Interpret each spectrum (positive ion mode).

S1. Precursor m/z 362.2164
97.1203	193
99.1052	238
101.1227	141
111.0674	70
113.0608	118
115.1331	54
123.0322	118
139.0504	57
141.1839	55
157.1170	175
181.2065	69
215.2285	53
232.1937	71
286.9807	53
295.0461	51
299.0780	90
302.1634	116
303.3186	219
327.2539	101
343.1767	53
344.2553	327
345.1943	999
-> The ion is C17H32NO7+. A better scan would help confirm this. It comes off at 501 s.

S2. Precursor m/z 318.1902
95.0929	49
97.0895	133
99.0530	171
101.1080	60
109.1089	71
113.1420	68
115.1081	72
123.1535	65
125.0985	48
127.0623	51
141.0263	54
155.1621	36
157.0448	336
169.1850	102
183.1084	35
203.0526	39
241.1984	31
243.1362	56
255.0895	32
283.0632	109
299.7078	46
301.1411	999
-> The ion is C15H28NO6+. A better scan would help confirm this. Some main peaks are unassigned, so the spectrum may be mixed. It comes off at 510 s.

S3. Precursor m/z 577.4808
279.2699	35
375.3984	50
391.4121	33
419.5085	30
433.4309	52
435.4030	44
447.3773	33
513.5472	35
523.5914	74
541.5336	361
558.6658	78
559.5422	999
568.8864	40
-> The ion is C36H65O5+. A better scan would help confirm this. Some main peaks are unassigned, so the spectrum may be mixed. It comes off at 511 s.

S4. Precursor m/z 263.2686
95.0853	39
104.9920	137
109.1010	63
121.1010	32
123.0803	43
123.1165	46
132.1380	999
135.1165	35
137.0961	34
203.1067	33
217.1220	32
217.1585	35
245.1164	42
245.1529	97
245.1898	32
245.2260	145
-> Best ion formula, uncertain: C14H35N2O2+. (p = 0.74). It comes off at 522 s.
Peaks: 109.1010 C8H13+ (C6H22N2O2 lost); 123.1165 C9H15+ (C5H20N2O2 lost); 132.1380 C7H18NO+ (C7H17NO lost)

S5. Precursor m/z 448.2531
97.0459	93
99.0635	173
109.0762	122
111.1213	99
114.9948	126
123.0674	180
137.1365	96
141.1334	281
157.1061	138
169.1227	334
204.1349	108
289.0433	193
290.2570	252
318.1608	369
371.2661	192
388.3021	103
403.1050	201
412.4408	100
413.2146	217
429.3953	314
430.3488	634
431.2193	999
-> Small ions: 169.1227 C10H17O2+, 109.0762 C6H9N2+. It comes off at 526 s.

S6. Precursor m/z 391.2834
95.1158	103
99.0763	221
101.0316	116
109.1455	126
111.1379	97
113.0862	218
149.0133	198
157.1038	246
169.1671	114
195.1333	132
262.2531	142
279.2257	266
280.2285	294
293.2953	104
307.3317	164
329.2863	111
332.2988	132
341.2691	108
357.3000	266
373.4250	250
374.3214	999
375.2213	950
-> Best ion formula, uncertain: C24H39O4+. It comes off at 527 s.

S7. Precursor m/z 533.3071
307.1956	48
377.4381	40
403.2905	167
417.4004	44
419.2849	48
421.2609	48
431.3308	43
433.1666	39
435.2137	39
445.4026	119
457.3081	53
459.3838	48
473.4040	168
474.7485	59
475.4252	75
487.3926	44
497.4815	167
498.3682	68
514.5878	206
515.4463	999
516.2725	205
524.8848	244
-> Best ion formula, uncertain: C28H46NaO8+. A better scan would help confirm this. Some main peaks are unassigned, so the spectrum may be mixed. It comes off at 531 s.

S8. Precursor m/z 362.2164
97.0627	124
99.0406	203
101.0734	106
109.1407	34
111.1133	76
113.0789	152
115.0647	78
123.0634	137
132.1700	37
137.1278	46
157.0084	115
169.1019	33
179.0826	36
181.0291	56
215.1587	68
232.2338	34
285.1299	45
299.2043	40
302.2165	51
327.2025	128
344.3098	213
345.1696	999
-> The ion is C17H32NO7+. A better scan would help confirm this. It comes off at 536 s.

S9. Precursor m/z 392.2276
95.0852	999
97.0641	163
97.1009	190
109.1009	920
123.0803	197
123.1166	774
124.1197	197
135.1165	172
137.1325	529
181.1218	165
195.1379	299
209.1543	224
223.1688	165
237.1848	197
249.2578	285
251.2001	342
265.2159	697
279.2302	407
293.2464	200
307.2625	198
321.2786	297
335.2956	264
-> Best ion formula, uncertain: C18H34NO8+. A better scan would help confirm this. (p = 0.73). It comes off at 538 s.
Peaks: 95.0852 C7H11+; 97.0641 C6H9O+; 97.1009 C7H13+; 109.1009 C8H13+; 123.0803 C8H11O+; 123.1166 C9H15+; 135.1165 C10H15+; 137.1325 C10H17+; 181.1218 C11H17O2+; 195.1379 C12H19O2+ (C6H15NO6 lost); 223.1688 C14H23O2+ (C4H11NO6 lost); 237.1848 C15H25O2+ (C3H9NO6 lost); 251.2001 C16H27O2+ (C2H7NO6 lost); 265.2159 C17H29O2+ (CH5NO6 lost)

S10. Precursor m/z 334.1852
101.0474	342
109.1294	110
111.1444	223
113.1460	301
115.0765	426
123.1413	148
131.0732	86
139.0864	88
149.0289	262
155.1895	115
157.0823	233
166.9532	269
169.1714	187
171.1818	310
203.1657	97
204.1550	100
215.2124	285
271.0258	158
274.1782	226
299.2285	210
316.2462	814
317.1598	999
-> Losses from the precursor: NH3 to 317.1598. Small ions: 139.0864 C7H11N2O+. It comes off at 542 s.

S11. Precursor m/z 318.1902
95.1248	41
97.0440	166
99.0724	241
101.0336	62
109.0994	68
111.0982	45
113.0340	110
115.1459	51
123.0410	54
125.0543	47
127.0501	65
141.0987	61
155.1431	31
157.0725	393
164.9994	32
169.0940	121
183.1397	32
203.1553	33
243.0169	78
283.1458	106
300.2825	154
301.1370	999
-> The ion is C15H28NO6+. A better scan would help confirm this. It comes off at 543 s.

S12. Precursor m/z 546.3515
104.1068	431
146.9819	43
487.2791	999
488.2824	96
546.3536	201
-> Likely the lipid LPC 18:0 (C26H54NO7P, [M+Na]+). (p = 0.70). It comes off at 545 s.
Peaks: 104.1068 C5H14NO+; 146.9819 C2H5NaO4P+; 487.2791 C23H45NaO7P+ (C3H9N lost); 546.3536 C26H54NNaO7P+ (precursor)

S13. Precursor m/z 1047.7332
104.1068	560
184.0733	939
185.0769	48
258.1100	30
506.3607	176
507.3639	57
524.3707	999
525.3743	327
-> The ion is C52H109N2O14P2+. Likely class: Glycerophospholipids. (p = 0.99). It comes off at 548 s.
Peaks: 104.1068 C5H14NO+; 184.0733 C5H15NO4P+

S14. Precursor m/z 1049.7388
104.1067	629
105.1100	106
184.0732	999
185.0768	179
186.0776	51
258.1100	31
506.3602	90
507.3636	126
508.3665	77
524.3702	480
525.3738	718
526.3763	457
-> The ion is C52H109N2O14P2+. The selected precursor is its M+2 isotope peak. It comes off at 551 s.

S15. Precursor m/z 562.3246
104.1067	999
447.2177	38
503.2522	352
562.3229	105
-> A weak lead: LPC 18:0, C26H54NO7P, [M+K]+. (p = 0.69). It comes off at 553 s.
Peaks: 104.1067 C5H14NO+; 503.2522 C23H45KO7P+ (C3H9N lost); 562.3229 C26H54KNO7P+ (precursor)

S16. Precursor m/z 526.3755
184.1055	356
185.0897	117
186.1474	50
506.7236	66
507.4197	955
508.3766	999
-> Best ion formula, uncertain: C26H55NO7P+. The selected precursor is its M+2 isotope peak. It comes off at 555 s.

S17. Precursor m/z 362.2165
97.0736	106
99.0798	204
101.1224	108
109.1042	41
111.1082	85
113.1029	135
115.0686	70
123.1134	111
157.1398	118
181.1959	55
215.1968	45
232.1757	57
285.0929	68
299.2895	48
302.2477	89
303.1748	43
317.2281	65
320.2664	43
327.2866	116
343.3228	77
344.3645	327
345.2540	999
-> The ion is C17H32NO7+. A better scan would help confirm this. It comes off at 559 s.

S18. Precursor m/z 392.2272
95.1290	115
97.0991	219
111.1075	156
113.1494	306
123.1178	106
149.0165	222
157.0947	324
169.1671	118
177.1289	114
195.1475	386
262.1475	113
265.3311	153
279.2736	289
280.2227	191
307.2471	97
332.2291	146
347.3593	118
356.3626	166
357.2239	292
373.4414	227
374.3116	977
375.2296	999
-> Best ion formula, uncertain: C18H34NO8+. A better scan would help confirm this. It comes off at 566 s.

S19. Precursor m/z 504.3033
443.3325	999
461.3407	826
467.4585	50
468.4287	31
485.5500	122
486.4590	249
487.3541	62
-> Best ion formula, uncertain: C23H48NNaO7P+. A better scan would help confirm this. It comes off at 570 s.

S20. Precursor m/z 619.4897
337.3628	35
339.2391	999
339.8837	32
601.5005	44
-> Best ion formula, uncertain: C36H68NaO6+. A better scan would help confirm this. It comes off at 573 s.

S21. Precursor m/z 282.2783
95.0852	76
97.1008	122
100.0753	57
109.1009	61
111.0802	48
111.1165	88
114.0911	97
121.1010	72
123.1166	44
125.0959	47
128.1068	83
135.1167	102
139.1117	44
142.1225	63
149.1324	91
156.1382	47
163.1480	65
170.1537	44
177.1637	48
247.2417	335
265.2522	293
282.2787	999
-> A weak lead: FA 18:1 amide, C18H35NO, [M+H]+. (p = 0.53). It comes off at 579 s.
Peaks: 95.0852 C7H11+ (C11H25NO lost); 97.1008 C7H13+ (C11H23NO lost); 100.0753 C5H10NO+ (C13H26 lost); 109.1009 C8H13+ (C10H23NO lost); 111.0802 C7H11O+ (C11H25N lost); 111.1165 C8H15+ (C10H21NO lost); 114.0911 C6H12NO+ (C12H24 lost); 121.1010 C9H13+ (C9H23NO lost); 123.1166 C9H15+ (C9H21NO lost); 125.0959 C8H13O+ (C10H23N lost); 128.1068 C7H14NO+ (C11H22 lost); 135.1167 C10H15+ (C8H21NO lost); 139.1117 C9H15O+ (C9H21N lost); 142.1225 C8H16NO+ (C10H20 lost); 149.1324 C11H17+ (C7H19NO lost); 156.1382 C9H18NO+ (C9H18 lost); 170.1537 C10H20NO+ (C8H16 lost); 247.2417 C18H31+ (H2O + NH3 lost); 265.2522 C18H33O+ (NH3 lost); 282.2787 C18H36NO+ (precursor)

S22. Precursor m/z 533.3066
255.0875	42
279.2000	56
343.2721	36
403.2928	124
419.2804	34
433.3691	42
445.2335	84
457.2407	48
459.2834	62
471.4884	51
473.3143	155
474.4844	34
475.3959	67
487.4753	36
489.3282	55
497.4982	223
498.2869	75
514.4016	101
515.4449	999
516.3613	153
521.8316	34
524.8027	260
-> Best ion formula, uncertain: C28H46NaO8+. A better scan would help confirm this. Some main peaks are unassigned, so the spectrum may be mixed. It comes off at 583 s.

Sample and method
Source: Homo sapiens
Mass spectrometer: LTQ Velos ETD
Sample metadata: material: blood plasma; clinical group: reference population, no known metabolic disease; method: LC-MS/MS lipidomics positive mode
Dataset: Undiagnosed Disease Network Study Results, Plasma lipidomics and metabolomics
